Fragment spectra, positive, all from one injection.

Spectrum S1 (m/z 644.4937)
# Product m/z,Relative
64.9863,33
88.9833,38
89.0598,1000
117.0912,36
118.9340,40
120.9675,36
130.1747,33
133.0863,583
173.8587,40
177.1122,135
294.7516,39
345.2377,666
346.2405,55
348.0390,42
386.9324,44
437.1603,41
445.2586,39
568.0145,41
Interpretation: C32H70NO11+; most likely C32H66O11 as [M+NH4]+. No structure assigned. Class: Organooxygen compounds. Estimated probability 0.83. tR 353 s.
Peak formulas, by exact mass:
- 89.0598 C4H9O2+
- 133.0863 C6H13O3+
- 177.1122 C8H17O4+
Chance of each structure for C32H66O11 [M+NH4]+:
- CCCCCCCCCCCCOCCOCCOCCOCCOCCOCCOCCOCCOCCOCCO, p=0.49
- CC(C)CC(C)CC(CC(C)C)OCCOCCOCCOCCOCCOCCOCCOCCOCCOCCO, p=0.04
- none of these, p=0.47

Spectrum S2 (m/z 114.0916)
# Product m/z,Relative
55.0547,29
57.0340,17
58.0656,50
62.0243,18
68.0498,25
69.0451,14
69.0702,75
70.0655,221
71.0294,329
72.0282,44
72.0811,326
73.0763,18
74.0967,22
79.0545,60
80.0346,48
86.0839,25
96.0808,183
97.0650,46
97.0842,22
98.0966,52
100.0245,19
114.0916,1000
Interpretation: C6H12NO+; most likely C6H11NO as [M+H]+. No structure assigned. Estimated probability 0.73. tR 354 s.
Peak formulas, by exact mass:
- 55.0547 C4H7+ (C2H5NO lost)
- 57.0340 C3H5O+ (C3H7N lost)
- 58.0656 C3H8N+ (C3H4O lost)
- 68.0498 C4H6N+ (C2H6O lost)
- 69.0702 C5H9+ (CH3NO lost)
- 70.0655 C4H8N+ (C2H4O lost)
- 72.0811 C4H10N+ (C2H2O lost)
- 79.0545 C6H7+ (H2O + NH3 lost)
- 96.0808 C6H10N+ (H2O lost)
- 97.0650 C6H9O+ (NH3 lost)
- 114.0916 precursor

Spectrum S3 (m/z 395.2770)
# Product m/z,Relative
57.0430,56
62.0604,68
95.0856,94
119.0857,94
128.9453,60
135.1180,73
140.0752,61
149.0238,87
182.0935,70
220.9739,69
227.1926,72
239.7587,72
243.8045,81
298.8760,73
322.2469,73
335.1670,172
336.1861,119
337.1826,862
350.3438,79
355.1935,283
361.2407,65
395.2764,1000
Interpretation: Tentative composition C21H40NaO5+. Another ion of the same compound would help confirm this. Much of the strong signal is not assigned to this ion. tR 354 s.

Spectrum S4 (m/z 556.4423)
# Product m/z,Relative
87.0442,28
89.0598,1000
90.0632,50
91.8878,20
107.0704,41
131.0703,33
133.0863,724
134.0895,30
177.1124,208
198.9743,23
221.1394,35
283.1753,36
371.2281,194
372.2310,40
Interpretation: [M+NH4]+ of C28H58O9; probably Octaethylene glycol monododecyl ether, CCCCCCCCCCCCOCCOCCOCCOCCOCCOCCOCCOCCO or a near isomer. Class: Organooxygen compounds. Estimated probability 0.73. tR 354 s.
Peak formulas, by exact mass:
- 89.0598 C4H9O2+
- 107.0704 C4H11O3+
- 133.0863 C6H13O3+
- 177.1124 C8H17O4+
- 371.2281 C16H35O9+ (C12H27N lost)
Chance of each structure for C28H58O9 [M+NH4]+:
- Octaethylene glycol monododecyl ether, CCCCCCCCCCCCOCCOCCOCCOCCOCCOCCOCCOCCO, p=0.73
- none of these, p=0.27

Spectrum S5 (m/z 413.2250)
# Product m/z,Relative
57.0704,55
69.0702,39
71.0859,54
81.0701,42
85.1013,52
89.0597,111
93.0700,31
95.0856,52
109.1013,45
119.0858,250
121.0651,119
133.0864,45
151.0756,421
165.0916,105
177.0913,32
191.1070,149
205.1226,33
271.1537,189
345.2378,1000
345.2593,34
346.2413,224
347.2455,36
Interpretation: Fragments with one fitting formula: 165.0916 C10H13O2+, 121.0651 C8H9O+, 119.0858 C9H11+, 95.0856 C7H11+, 89.0597 C4H9O2+, 85.1013 C6H13+, 71.0859 C5H11+, 57.0704 C4H9+. Formula: undetermined. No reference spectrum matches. tR 354 s.

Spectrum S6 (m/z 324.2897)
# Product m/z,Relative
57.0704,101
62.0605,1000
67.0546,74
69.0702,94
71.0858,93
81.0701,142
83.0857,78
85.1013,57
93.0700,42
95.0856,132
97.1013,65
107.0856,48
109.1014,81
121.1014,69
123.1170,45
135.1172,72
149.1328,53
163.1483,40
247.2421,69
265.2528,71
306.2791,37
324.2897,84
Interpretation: A weak lead: NAE 18:2, C20H37NO2, [M+H]+. Estimated probability 0.68. tR 355 s.
Peak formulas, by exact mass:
- 57.0704 C4H9+
- 62.0605 C2H8NO+
- 67.0546 C5H7+
- 69.0702 C5H9+
- 71.0858 C5H11+
- 81.0701 C6H9+
- 83.0857 C6H11+
- 85.1013 C6H13+
- 93.0700 C7H9+
- 95.0856 C7H11+
- 97.1013 C7H13+
- 107.0856 C8H11+
- 109.1014 C8H13+
- 121.1014 C9H13+
- 123.1170 C9H15+
- 135.1172 C10H15+ (C10H23NO2 lost)
- 149.1328 C11H17+ (C9H21NO2 lost)
- 163.1483 C12H19+ (C8H19NO2 lost)
- 247.2421 C18H31+ (C2H7NO2 lost)
- 265.2528 C18H33O+ (C2H5NO lost)
- 324.2897 precursor

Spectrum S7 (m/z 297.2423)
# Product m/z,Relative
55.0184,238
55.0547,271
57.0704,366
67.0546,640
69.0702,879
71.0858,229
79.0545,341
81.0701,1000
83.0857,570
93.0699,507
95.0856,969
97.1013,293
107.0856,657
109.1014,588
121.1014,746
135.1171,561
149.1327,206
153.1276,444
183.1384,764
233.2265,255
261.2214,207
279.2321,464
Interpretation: Likely the lipid FA 18:2;O (C18H32O3, [M+H]+). Estimated probability 0.79. tR 356 s.
Peak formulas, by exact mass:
- 55.0184 C3H3O+
- 55.0547 C4H7+
- 57.0704 C4H9+
- 67.0546 C5H7+
- 69.0702 C5H9+
- 71.0858 C5H11+
- 79.0545 C6H7+
- 81.0701 C6H9+
- 83.0857 C6H11+
- 93.0699 C7H9+
- 95.0856 C7H11+
- 97.1013 C7H13+
- 107.0856 C8H11+ (C10H22O3 lost)
- 109.1014 C8H13+ (C10H20O3 lost)
- 121.1014 C9H13+ (C9H20O3 lost)
- 135.1171 C10H15+ (C8H18O3 lost)
- 149.1327 C11H17+ (C7H16O3 lost)
- 153.1276 C10H17O+ (C8H16O2 lost)
- 183.1384 C11H19O2+ (C7H14O lost)
- 233.2265 C17H29+ (CH2O2 + H2O lost)
- 261.2214 C18H29O+ (2 H2O lost)
- 279.2321 C18H31O2+ (H2O lost)

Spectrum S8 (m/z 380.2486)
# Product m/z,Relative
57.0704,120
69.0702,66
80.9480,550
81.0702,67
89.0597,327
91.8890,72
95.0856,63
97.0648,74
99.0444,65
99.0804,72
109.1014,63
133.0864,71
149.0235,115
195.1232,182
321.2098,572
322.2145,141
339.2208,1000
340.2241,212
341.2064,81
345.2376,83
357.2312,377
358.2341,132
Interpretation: Fragments with one fitting formula: 133.0864 C6H13O3+, 109.1014 C8H13+, 99.0804 C6H11O+, 99.0444 C5H7O2+, 97.0648 C6H9O+, 95.0856 C7H11+, 89.0597 C4H9O2+, 81.0702 C6H9+, 69.0702 C5H9+, 57.0704 C4H9+. Commonly read as 89.0597 (polyethylene glycol unit), though other structures fit. Formula: undetermined. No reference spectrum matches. tR 356 s.

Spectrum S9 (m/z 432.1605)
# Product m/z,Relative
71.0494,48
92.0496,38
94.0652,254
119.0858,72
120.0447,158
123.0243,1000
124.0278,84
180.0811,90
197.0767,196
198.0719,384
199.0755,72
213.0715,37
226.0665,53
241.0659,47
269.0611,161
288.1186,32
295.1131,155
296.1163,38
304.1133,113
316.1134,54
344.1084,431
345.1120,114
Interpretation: Tentative composition C26H23FNO4+. Estimated probability 0.67. tR 357 s.
Peak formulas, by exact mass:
- 71.0494 C4H7O+
- 94.0652 C6H8N+
- 119.0858 C9H11+
- 120.0447 C7H6NO+
- 123.0243 C7H4FO+
- 180.0811 C13H10N+
- 197.0767 C14H10F+
- 198.0719 C13H9FN+
Chance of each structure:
- CC(C)C(=O)C1(C(=O)Nc2ccccc2)OC1(C(=O)c1ccc(F)cc1)c1ccccc1 as [M+H]+, p=0.27
- CC(C)C1(O)OC(O)(c2ccc(F)cc2)C2(c3ccccc3)OC12C(=O)Nc1ccccc1 as [M+H-H2O]+, p=0.04
- none of these, p=0.69

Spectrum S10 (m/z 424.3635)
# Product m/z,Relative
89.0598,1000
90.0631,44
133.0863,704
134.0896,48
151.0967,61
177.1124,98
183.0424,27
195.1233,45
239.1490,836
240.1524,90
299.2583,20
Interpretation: [M+NH4]+ of C22H46O6; probably Laureth-5, CCCCCCCCCCCCOCCOCCOCCOCCOCCO or a near isomer. Class: Organooxygen compounds. Estimated probability 0.78. tR 358 s.
Peak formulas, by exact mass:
- 151.0967 C6H15O4+
- 195.1233 C8H19O5+
- 239.1490 C10H23O6+ (C12H27N lost)
Chance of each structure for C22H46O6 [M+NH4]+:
- Laureth-5, CCCCCCCCCCCCOCCOCCOCCOCCOCCO, p=0.49
- CCCCCCCCCCC(C)OCCOCCOCCOCCOCCO, p=0.17
- CCCCCCCCCC(CC)OCCOCCOCCOCCOCCO, p=0.09
- CCCCCCCC(CCCC)OCCOCCOCCOCCOCCO, p=0.04
- none of these, p=0.21

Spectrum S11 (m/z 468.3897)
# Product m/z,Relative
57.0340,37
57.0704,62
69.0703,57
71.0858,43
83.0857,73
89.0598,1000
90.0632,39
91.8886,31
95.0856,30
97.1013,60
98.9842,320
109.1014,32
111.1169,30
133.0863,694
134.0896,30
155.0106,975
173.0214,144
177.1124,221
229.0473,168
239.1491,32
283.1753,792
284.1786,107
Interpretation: C24H54NO7+; most likely C24H50O7 as [M+NH4]+. No structure assigned. Class: Organooxygen compounds. Estimated probability 0.83. tR 358 s.
Peak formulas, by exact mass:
- 57.0704 C4H9+
- 69.0703 C5H9+
- 71.0858 C5H11+
- 83.0857 C6H11+
- 97.1013 C7H13+
- 283.1753 C12H27O7+ (C12H27N lost)
Chance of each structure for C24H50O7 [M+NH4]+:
- Hexaethylene glycol monododecyl ether, CCCCCCCCCCCCOCCOCCOCCOCCOCCOCCO, p=0.16
- CCCCCCCC(CCCC)OCCOCCOCCOCCOCCOCCO, p=0.06
- CCCCCCCCCCC(C)OCCOCCOCCOCCOCCOCCO (in silico), p=0.05
- none of these, p=0.73

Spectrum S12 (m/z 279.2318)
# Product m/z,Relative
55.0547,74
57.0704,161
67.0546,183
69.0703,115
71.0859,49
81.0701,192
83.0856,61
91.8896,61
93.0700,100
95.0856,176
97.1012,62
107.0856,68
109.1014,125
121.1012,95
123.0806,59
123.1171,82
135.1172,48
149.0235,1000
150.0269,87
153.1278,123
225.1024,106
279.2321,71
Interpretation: The ion is C18H31O2+. A better scan would help confirm this. tR 359 s.

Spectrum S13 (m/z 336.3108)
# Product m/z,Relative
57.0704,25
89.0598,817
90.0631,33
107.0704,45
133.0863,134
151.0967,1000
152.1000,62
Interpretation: [M+NH4]+ of C18H38O4; probably Triethylene Glycol Monododecyl Ether, CCCCCCCCCCCCOCCOCCOCCO or a near isomer. Class: Organooxygen compounds. Estimated probability 0.78. tR 359 s.
Peak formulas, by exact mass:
- 107.0704 C4H11O3+
- 151.0967 C6H15O4+ (C12H27N lost)
Chance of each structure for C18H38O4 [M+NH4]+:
- Triethylene Glycol Monododecyl Ether, CCCCCCCCCCCCOCCOCCOCCO, p=0.78
- 2-[2-(2-dodecan-2-yloxyethoxy)ethoxy]ethanol, CCCCCCCCCCC(C)OCCOCCOCCO, p=0.05
- 2-[2-(2-dodecan-3-yloxyethoxy)ethoxy]ethanol, CCCCCCCCCC(CC)OCCOCCOCCO, p=0.04
- none of these, p=0.13

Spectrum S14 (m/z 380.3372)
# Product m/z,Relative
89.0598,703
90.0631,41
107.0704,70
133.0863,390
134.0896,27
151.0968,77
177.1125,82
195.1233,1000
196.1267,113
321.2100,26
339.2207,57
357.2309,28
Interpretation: Tentatively 3,6,9,12-Tetraoxatetracosan-1-ol, CCCCCCCCCCCCOCCOCCOCCOCCO or a related isomer (C20H42O5, [M+NH4]+). Class: Organooxygen compounds. Estimated probability 0.69. tR 359 s.
Peak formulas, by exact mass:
- 107.0704 C4H11O3+
- 151.0968 C6H15O4+
- 195.1233 C8H19O5+ (C12H27N lost)
Chance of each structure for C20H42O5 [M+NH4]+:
- 3,6,9,12-Tetraoxatetracosan-1-ol, CCCCCCCCCCCCOCCOCCOCCOCCO, p=0.69
- 2-[2-[2-(2-dodecan-2-yloxyethoxy)ethoxy]ethoxy]ethanol, CCCCCCCCCCC(C)OCCOCCOCCOCCO, p=0.09
- 2-[2-[2-(2-dodecan-3-yloxyethoxy)ethoxy]ethoxy]ethanol, CCCCCCCCCC(CC)OCCOCCOCCOCCO, p=0.06
- none of these, p=0.16

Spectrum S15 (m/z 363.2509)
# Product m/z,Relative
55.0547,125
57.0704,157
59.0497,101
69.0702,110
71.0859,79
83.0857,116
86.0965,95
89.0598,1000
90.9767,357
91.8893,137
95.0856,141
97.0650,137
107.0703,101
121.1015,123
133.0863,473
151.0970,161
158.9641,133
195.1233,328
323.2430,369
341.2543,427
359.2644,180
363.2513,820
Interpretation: Tentative composition C20H36NaO4+. Estimated probability 0.86. tR 360 s.
Peak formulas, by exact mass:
- 55.0547 C4H7+
- 57.0704 C4H9+
- 59.0497 C3H7O+
- 69.0702 C5H9+
- 71.0859 C5H11+
- 83.0857 C6H11+
- 95.0856 C7H11+
- 97.0650 C6H9O+
- 107.0703 C4H11O3+
- 121.1015 C9H13+
- 151.0970 C6H15O4+
- 363.2513 precursor

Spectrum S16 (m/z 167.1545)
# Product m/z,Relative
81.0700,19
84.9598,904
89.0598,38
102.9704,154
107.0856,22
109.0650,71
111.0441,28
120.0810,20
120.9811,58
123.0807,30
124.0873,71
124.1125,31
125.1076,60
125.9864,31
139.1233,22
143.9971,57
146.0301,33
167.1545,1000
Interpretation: Tentative composition C10H19N2+. The call may need more than this one scan. Much of the strong signal is not assigned to this ion. tR 361 s.

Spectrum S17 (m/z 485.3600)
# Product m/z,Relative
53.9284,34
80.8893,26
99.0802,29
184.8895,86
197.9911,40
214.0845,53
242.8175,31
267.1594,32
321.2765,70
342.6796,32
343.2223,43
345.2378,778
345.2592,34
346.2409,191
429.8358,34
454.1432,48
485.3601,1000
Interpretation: The ion is C29H50NaO4+. Another ion of the same compound would help confirm this. tR 362 s.

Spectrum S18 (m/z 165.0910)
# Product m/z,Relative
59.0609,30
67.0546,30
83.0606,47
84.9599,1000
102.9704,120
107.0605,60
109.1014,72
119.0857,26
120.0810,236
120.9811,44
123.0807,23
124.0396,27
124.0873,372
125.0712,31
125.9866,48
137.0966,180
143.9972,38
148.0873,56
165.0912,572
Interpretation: Losses from the precursor: CO to 137.0966. Fragments with one fitting formula: 148.0873 C8H10N3+, 137.0966 C9H13O+, 124.0873 C6H10N3+, 120.0810 C8H10N+, 109.1014 C8H13+, 107.0605 C6H7N2+. Commonly read as 120.0810 (phenylalanine immonium), though other structures fit. Formula: undetermined. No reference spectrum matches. tR 362 s.

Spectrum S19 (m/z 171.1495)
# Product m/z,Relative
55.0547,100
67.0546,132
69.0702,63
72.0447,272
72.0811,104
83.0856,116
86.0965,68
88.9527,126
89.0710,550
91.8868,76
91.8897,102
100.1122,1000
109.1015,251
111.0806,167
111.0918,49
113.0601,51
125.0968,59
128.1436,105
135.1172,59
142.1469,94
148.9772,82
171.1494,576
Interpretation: C9H19N2O+; most likely C9H18N2O as [M+H]+. No structure assigned. Estimated probability 0.89. tR 363 s.
Peak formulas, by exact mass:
- 55.0547 C4H7+ (C5H12N2O lost)
- 67.0546 C5H7+ (C4H12N2O lost)
- 69.0702 C5H9+ (C4H10N2O lost)
- 72.0447 C3H6NO+ (C6H13N lost)
- 72.0811 C4H10N+ (C5H9NO lost)
- 83.0856 C6H11+ (C3H8N2O lost)
- 86.0965 C5H12N+ (C4H7NO lost)
- 89.0710 C3H9N2O+ (C6H10 lost)
- 100.1122 C6H14N+ (C3H5NO lost)
- 109.1015 C8H13+ (CH6N2O lost)
- 111.0806 C7H11O+ (C2H8N2 lost)
- 111.0918 C6H11N2+ (C3H8O lost)
- 125.0968 C8H13O+ (CH6N2 lost)
- 128.1436 C8H18N+ (HNCO lost)
- 171.1494 precursor
Chance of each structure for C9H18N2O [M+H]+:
- 3-amino-N-cyclohexylpropanamide, NCCC(=O)NC1CCCCC1, p=0.04
- 1-Cyclohexyl-3-ethylurea, CCNC(=O)NC1CCCCC1, p=0.04
- 2-amino-N-cyclohexylpropanamide, CC(N)C(=O)NC1CCCCC1, p=0.03
- none of these, p=0.89

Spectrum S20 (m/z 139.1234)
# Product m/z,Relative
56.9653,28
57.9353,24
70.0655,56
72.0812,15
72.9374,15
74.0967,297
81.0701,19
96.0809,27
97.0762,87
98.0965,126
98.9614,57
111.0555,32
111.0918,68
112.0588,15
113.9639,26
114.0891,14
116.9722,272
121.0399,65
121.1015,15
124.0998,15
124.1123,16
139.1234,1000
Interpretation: Tentative composition C8H15N2+. A better scan would help confirm this. Estimated probability 0.72. tR 363 s.
Peak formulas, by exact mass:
- 70.0655 C4H8N+ (C4H7N lost)
- 72.0812 C4H10N+ (C4H5N lost)
- 74.0967 C4H12N+ (C4H3N lost)
- 81.0701 C6H9+ (C2H6N2 lost)
- 96.0809 C6H10N+ (C2H5N lost)
- 97.0762 C5H9N2+ (C3H6 lost)
- 98.0965 C6H12N+ (C2H3N lost)
- 111.0918 C6H11N2+ (C2H4 lost)
- 139.1234 precursor

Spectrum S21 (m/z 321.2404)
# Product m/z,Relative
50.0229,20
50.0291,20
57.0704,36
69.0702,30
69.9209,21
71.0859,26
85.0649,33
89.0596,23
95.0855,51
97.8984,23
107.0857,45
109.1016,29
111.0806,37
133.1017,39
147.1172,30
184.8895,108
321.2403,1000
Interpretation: C18H34NaO3+; most likely C18H34O3 as [M+Na]+. No structure assigned. Class: Fatty Acyls. Another ion of the same compound would help confirm this. Estimated probability 0.78. tR 364 s.
Peak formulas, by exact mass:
- 57.0704 C4H9+
- 69.0702 C5H9+
- 71.0859 C5H11+
- 85.0649 C5H9O+
- 95.0855 C7H11+
- 107.0857 C8H11+
- 109.1016 C8H13+
- 111.0806 C7H11O+
- 133.1017 C10H13+ (C8H21NaO3 lost)
- 147.1172 C11H15+ (C7H19NaO3 lost)
- 321.2403 precursor

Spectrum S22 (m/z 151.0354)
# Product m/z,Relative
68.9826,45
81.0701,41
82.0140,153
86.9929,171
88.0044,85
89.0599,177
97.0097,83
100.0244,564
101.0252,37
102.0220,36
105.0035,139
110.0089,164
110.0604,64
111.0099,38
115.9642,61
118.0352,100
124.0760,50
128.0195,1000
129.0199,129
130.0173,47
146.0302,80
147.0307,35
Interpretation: Probably not a sample metabolite as such: magnesium adduct ion, MgC5H7N2O2+. Estimated probability 0.79. tR 364 s.

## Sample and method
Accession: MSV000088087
